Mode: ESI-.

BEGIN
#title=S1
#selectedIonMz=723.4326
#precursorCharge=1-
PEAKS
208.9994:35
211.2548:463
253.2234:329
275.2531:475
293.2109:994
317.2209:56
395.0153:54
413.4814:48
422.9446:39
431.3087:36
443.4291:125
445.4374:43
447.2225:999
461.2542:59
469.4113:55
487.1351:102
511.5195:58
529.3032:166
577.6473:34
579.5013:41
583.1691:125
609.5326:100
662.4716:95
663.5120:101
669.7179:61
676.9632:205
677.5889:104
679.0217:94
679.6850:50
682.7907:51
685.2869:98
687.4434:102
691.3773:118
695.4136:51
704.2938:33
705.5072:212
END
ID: Ion formula probably C39H63O12-. Much of the strong signal is not assigned to this ion. Retention time: 5202 s. Energy setting: 35.

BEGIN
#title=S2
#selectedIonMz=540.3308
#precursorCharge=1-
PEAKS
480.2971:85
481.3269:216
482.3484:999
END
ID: Ion formula probably C25H51NO9P-. Retention time: 5214 s. Energy setting: 35.

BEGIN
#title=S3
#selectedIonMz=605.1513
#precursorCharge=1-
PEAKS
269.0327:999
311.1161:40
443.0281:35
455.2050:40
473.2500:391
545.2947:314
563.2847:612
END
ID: Ion formula probably C28H29O15-. This scan alone may not settle the call. Much of the strong signal is not assigned to this ion. Retention time: 5214 s. Energy setting: 35.

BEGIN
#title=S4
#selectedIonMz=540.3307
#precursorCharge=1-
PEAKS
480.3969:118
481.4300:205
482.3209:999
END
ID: Ion formula probably C25H51NO9P-. Another ion of the same compound would help confirm this. Retention time: 5216 s. Energy setting: 35.

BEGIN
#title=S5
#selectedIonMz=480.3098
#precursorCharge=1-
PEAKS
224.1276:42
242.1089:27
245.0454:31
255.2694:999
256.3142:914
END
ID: Ion formula probably C23H47NO7P-. Another ion of the same compound would help confirm this. Retention time: 5217 s. Energy setting: 35.
Assigned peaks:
255.2694 = C17H35O-

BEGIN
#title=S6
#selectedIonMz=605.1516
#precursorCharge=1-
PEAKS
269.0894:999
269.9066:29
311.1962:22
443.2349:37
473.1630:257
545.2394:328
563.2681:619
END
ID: Ion formula probably C28H29O15-. This scan alone may not settle the call. Much of the strong signal is not assigned to this ion. Retention time: 5217 s. Energy setting: 35.

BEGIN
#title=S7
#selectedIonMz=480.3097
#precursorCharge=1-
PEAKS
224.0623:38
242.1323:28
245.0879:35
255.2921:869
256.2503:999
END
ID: Ion formula C23H47NO7P-; adduct and structure open. Another ion of the same compound would help confirm this. Much of the strong signal is not assigned to this ion. Retention time: 5219 s. Energy setting: 35.

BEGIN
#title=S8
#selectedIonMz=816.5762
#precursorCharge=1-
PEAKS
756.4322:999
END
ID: Ion formula C44H83NO10P-; adduct and structure open. Much of the strong signal is not assigned to this ion. Retention time: 5220 s. Energy setting: 35.

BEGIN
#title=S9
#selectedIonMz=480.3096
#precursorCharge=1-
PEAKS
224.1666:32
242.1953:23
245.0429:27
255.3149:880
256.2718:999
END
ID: Ion formula C23H47NO7P-; adduct and structure open. Another ion of the same compound would help confirm this. Much of the strong signal is not assigned to this ion. Retention time: 5222 s. Energy setting: 35.

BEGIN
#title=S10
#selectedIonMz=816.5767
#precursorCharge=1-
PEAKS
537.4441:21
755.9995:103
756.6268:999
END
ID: Ion formula probably C44H83NO10P-. Much of the strong signal is not assigned to this ion. Retention time: 5223 s. Energy setting: 35.

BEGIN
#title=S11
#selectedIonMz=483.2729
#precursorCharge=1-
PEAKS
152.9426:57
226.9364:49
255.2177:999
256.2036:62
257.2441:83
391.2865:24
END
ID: Ion formula C22H44O9P-; adduct and structure open. This scan alone may not settle the call. Much of the strong signal is not assigned to this ion. Retention time: 5230 s. Energy setting: 35.

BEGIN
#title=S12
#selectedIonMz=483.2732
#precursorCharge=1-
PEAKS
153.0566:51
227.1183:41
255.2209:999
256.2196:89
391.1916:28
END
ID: Ion formula C22H44O9P-; adduct and structure open. This scan alone may not settle the call. Much of the strong signal is not assigned to this ion. Retention time: 5233 s. Energy setting: 35.

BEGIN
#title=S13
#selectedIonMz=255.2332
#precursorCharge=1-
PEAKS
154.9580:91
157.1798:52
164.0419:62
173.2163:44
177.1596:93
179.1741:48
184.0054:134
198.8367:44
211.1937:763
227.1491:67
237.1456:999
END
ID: Ion formula probably C16H31O2-. Much of the strong signal is not assigned to this ion. Retention time: 5234 s. Energy setting: 35.

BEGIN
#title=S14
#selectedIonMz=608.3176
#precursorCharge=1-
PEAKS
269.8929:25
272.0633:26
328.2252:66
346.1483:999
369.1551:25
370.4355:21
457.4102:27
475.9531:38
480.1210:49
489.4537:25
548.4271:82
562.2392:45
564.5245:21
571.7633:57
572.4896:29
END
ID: Ranked ion formulas (unconfirmed): C30H46N3O10-, score 0.08; C28H51NO11P-, score 0.08. Retention time: 5234 s. Energy setting: 35.

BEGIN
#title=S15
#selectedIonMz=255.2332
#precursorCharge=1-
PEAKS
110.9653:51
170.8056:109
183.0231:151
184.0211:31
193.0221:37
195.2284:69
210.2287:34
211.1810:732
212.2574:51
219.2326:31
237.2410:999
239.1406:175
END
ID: Ion formula probably C16H31O2-. This scan alone may not settle the call. Much of the strong signal is not assigned to this ion. Retention time: 5236 s. Energy setting: 35.

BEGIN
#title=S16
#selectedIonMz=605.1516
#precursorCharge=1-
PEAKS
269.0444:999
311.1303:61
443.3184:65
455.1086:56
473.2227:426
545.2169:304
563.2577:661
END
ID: Ion formula probably C28H29O15-. Much of the strong signal is not assigned to this ion. Retention time: 5239 s. Energy setting: 35.

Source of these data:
Listed for the study as a whole: Petroselinum crispum, blank sample
Instrument: LTQ-FT (Thermo Fisher Scientific)
Run details: organism: Petroselinum crispum; tissue: shoot; cultivar: Paramount
Title: LC-MS analysis of parsley
Accession: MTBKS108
